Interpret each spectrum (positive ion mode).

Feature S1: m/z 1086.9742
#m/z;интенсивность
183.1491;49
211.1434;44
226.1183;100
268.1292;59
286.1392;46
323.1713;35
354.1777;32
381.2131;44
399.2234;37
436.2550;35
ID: Formula: undetermined. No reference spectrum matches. RT = 304 s

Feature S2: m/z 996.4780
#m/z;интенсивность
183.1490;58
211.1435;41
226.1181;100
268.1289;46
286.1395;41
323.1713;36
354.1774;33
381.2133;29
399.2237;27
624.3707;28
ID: Formula: undetermined. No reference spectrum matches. RT = 304 s

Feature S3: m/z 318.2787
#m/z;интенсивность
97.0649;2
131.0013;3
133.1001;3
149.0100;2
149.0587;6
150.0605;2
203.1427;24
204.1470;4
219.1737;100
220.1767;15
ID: Tentative formulas, best first: C21H36NO+, score 0.84. If right, neutral C21H35NO, [M+H]+. Under C21H36NO+: assigned ions: 219.1737 C15H23O+, 203.1427 C14H19O+. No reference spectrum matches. RT = 317 s

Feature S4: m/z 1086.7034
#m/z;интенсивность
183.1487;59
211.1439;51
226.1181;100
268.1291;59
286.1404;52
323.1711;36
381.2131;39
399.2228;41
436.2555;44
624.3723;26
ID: Formula: undetermined. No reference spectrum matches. RT = 305 s

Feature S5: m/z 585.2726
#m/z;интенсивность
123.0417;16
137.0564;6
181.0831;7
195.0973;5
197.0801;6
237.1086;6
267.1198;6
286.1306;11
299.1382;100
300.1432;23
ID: Formula: undetermined. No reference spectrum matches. RT = 533 s

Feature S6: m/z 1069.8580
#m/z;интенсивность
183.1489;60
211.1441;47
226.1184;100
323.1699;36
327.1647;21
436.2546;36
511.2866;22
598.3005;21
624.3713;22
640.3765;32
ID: Formula: undetermined. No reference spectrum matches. RT = 305 s

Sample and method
Organism: Homo sapiens
Instrument: maXis
Preparation in this study: Stool swabs extracted in 1:9 water:ethanol overnight at -20 C; milk extracted with methanol (1:4), resuspended in 1:1 methanol:water. C18 UHPLC, Bruker maXis HD qToF, positive mode MS/MS.
Clinical group: preterm infant
Material: milk feed
Method: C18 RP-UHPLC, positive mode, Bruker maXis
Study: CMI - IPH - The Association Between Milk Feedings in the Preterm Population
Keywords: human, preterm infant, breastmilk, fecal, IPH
